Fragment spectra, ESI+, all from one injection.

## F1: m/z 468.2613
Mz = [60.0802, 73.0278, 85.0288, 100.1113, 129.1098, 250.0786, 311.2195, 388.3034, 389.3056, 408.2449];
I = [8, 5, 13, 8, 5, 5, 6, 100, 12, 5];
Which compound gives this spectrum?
Neutral losses: SO3 to 388.3034. By mass alone: 100.1113 C6H14N+, 85.0288 C4H5O2+, 73.0278 C3H5O2+, 60.0802 C3H10N+. No confident formula. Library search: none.

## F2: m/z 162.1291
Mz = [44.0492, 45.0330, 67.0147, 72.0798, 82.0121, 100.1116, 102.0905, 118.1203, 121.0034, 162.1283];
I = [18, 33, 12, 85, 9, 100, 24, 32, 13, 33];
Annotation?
By mass alone: 100.1116 C6H14N+, 44.0492 C2H6N+. No confident formula. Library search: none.

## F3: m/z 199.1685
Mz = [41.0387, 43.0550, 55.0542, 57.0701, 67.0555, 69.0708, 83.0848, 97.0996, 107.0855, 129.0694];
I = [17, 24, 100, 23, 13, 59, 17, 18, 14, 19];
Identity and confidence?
Composition C12H23O2+; not identified further. A better scan would help confirm this. Confidence 0.97.

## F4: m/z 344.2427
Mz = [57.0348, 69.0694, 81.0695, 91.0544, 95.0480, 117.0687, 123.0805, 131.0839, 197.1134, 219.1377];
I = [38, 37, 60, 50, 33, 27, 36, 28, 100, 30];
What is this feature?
Best ion formula, uncertain: C18H34NO5+. Confidence 0.83.

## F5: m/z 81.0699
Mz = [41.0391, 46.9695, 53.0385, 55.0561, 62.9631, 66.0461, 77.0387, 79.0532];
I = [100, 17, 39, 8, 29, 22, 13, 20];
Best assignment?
The ion at 41.0391 would be the monomer if this is a proton-bound dimer. Neutral losses: C2H4 to 53.0385. By mass alone: 53.0385 C4H5+, 41.0391 C3H5+. Tentative formulas, best first: C6H9+ (48% of fragment height). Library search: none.

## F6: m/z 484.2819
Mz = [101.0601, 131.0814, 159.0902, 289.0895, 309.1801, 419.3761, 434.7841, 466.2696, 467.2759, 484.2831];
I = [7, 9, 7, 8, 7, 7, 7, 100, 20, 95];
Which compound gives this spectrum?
By mass alone: 131.0814 C5H11N2O2+, 101.0601 C5H9O2+. No confident formula. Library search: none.

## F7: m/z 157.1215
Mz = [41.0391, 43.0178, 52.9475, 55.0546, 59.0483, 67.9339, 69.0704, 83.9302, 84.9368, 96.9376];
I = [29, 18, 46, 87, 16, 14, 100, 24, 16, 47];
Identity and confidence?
By mass alone: 69.0704 C5H9+, 55.0546 C4H7+, 43.0178 C2H3O+, 41.0391 C3H5+. No confident formula. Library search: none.

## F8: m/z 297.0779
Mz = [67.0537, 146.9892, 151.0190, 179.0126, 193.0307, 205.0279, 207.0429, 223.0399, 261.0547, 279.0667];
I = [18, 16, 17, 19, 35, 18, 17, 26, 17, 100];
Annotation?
Neutral losses: H2O to 279.0667, C6H10O4 to 151.0190. By mass alone: 67.0537 C5H7+. No confident formula. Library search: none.

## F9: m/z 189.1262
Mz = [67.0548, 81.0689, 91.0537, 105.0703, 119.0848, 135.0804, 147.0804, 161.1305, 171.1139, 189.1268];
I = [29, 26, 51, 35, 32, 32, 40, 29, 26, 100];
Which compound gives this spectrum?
Neutral losses: CO to 161.1305, C3H6 to 147.0804. By mass alone: 135.0804 C9H11O+, 119.0848 C9H11+, 91.0537 C7H7+. Commonly read as 91.0537 (benzyl or tropylium), though other structures fit. No confident formula. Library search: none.

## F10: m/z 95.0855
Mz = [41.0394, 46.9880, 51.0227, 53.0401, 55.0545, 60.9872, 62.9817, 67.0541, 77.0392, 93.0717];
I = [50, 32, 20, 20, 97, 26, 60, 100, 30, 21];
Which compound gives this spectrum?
Neutral losses: C2H4 to 67.0541. Best ion formula, uncertain: C7H11+. This spectrum alone may not be enough to confirm it. Confidence 0.84.

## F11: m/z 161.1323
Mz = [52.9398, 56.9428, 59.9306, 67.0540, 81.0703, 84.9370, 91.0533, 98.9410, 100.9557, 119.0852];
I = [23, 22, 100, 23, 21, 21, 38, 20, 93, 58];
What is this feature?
Neutral losses: C3H6 to 119.0852. Best ion formula, uncertain: C12H17+. Some main peaks are unassigned, so the spectrum may be mixed.

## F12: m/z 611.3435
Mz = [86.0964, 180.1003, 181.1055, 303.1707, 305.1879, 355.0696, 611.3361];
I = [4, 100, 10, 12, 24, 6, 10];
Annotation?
C33H47N4O7+; most likely C33H46N4O7 as [M+H]+. No structure assigned. Confidence 0.78.

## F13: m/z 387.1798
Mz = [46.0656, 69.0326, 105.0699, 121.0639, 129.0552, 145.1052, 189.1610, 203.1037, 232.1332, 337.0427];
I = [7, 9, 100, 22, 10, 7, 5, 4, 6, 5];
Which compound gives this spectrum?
C22H27O6+; most likely C22H26O6 as [M+H]+. No structure assigned. Likely class: Dioxanes. Confidence 0.90.
Candidates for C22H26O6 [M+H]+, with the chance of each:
0.38 Cc1ccc(C2OC3COC(c4ccc(C)cc4)OC3C(C(O)CO)O2)cc1
0.12 Cc1cccc(C2OC3COC(c4cccc(C)c4)OC3C(C(O)CO)O2)c1
0.09 Cc1ccc(C2OC3COC(c4ccccc4C)OC3C(C(O)CO)O2)cc1
0.04 Cc1ccccc1C1OC2COC(c3ccccc3C)OC2C(C(O)CO)O1
0.37 not listed

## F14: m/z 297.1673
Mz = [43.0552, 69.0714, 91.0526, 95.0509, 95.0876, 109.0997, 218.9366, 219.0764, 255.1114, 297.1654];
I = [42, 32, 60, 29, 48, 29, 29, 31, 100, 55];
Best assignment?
Best ion formula, uncertain: C14H26NaO5+. This spectrum alone may not be enough to confirm it. Some main peaks are unassigned, so the spectrum may be mixed.

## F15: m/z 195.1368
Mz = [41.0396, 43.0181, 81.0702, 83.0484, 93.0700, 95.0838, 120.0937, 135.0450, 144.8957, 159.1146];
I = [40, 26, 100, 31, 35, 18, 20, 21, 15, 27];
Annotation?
Neutral losses: 2 H2O to 159.1146. By mass alone: 93.0700 C7H9+, 81.0702 C6H9+, 43.0181 C2H3O+. No confident formula. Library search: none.

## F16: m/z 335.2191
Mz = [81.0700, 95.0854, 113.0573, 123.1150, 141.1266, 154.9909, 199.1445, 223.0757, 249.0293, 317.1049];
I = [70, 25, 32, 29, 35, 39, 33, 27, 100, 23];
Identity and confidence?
By mass alone: 95.0854 C7H11+, 81.0700 C6H9+. No confident formula. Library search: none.

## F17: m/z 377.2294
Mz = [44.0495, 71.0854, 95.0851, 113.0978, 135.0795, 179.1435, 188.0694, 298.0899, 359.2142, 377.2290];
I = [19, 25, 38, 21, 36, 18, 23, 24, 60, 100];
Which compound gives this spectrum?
Best ion formula, uncertain: C20H34NaO5+.

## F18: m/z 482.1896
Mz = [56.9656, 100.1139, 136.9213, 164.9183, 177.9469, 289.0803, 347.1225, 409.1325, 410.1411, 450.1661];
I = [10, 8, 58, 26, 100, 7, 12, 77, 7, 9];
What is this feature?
No confident formula. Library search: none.

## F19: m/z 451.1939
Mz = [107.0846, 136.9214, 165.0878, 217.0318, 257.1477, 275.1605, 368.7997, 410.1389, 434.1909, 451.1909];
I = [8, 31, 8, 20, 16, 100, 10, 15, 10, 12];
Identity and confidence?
Best ion formula, uncertain: C21H32NaO9+. Confidence 0.80.

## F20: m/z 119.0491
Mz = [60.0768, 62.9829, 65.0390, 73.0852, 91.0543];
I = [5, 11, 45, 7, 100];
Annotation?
Neutral losses: CO to 91.0543. Composition C8H7O+; not identified further. Confidence 0.96.
Candidates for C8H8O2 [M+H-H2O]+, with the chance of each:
0.30 Phenylacetic acid, O=C(O)Cc1ccccc1
0.70 not listed

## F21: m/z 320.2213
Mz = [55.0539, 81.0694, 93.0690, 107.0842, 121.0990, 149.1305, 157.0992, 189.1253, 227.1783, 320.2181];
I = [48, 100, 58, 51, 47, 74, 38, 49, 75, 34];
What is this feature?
Composition C19H30NO3+; not identified further.

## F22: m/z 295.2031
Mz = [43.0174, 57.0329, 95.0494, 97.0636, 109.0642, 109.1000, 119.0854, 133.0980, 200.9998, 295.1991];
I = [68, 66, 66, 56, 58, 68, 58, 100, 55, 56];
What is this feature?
By mass alone: 119.0854 C9H11+, 109.0642 C7H9O+, 95.0494 C6H7O+, 57.0329 C3H5O+, 43.0174 C2H3O+. No confident formula. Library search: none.

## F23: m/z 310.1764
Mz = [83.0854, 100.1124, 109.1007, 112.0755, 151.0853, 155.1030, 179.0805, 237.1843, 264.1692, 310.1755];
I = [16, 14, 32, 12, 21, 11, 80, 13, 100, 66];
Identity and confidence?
By mass alone: 112.0755 C6H10NO+, 109.1007 C8H13+, 100.1124 C6H14N+, 83.0854 C6H11+. Tentative formulas, best first: C15H24N3O4+ (56% of fragment height). Top candidate: [M+H]+ of C15H23N3O4. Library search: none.

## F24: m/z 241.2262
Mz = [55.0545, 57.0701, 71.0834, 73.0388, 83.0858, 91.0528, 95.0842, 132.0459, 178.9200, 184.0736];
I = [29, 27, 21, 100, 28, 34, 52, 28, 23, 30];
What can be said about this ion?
By mass alone: 83.0858 C6H11+, 73.0388 C2H5N2O+, 57.0701 C4H9+, 55.0545 C4H7+. No confident formula. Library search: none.

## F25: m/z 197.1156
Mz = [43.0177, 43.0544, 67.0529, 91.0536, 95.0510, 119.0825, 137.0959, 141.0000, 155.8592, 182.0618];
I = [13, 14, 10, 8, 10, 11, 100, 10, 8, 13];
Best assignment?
By mass alone: 137.0959 C9H13O+, 91.0536 C7H7+, 43.0544 C3H7+, 43.0177 C2H3O+. No confident formula. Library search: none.

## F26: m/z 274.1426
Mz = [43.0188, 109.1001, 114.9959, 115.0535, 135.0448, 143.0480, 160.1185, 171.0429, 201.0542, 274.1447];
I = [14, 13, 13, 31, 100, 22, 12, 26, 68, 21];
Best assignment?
Composition C16H20NO3+; not identified further.

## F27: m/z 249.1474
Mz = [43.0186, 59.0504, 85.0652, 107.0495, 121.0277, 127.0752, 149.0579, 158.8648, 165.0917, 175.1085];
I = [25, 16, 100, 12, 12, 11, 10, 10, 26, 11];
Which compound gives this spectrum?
Best ion formula, uncertain: C15H21O3+. This spectrum alone may not be enough to confirm it. Confidence 0.54.

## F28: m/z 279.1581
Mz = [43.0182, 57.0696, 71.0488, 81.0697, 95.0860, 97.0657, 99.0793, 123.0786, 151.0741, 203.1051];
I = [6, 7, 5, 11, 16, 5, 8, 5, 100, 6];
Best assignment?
By mass alone: 81.0697 C6H9+, 71.0488 C4H7O+, 57.0696 C4H9+, 43.0182 C2H3O+. No confident formula. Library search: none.

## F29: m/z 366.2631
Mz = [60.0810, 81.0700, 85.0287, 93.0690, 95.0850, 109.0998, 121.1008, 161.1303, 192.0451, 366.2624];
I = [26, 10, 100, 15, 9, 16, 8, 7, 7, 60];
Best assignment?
Tentatively the lipid CAR 14:3 (C21H35NO4, [M+H]+). Confidence 0.63.

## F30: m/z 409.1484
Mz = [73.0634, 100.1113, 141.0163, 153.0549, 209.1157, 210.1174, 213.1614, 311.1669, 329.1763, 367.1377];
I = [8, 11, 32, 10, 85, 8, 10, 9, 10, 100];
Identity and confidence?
Neutral losses: C2H2O to 367.1377. By mass alone: 153.0549 C8H9O3+, 100.1113 C6H14N+. No confident formula. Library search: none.

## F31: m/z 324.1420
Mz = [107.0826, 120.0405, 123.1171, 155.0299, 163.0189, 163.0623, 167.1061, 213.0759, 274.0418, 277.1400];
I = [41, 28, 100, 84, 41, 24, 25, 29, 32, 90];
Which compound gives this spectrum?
By mass alone: 123.1171 C9H15+. No confident formula. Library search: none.

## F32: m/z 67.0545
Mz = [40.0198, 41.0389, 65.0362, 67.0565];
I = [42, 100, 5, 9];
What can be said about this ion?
Best ion formula, uncertain: C5H7+. Confidence 0.89.

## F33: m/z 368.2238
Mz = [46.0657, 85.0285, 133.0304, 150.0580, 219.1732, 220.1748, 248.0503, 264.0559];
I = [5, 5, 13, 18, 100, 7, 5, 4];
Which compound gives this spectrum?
By mass alone: 85.0285 C4H5O2+, 46.0657 C2H8N+. Tentative formulas, best first: C20H34NO3S+ (51% of fragment height). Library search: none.

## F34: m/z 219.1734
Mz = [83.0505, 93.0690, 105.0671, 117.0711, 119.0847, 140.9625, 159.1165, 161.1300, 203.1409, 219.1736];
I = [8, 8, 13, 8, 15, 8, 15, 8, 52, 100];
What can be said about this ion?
Best ion formula, uncertain: C15H23O+. A better scan would help confirm this.

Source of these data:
Source: Homo sapiens
Acquired on: 6545 Q-TOF LC/MS
Title: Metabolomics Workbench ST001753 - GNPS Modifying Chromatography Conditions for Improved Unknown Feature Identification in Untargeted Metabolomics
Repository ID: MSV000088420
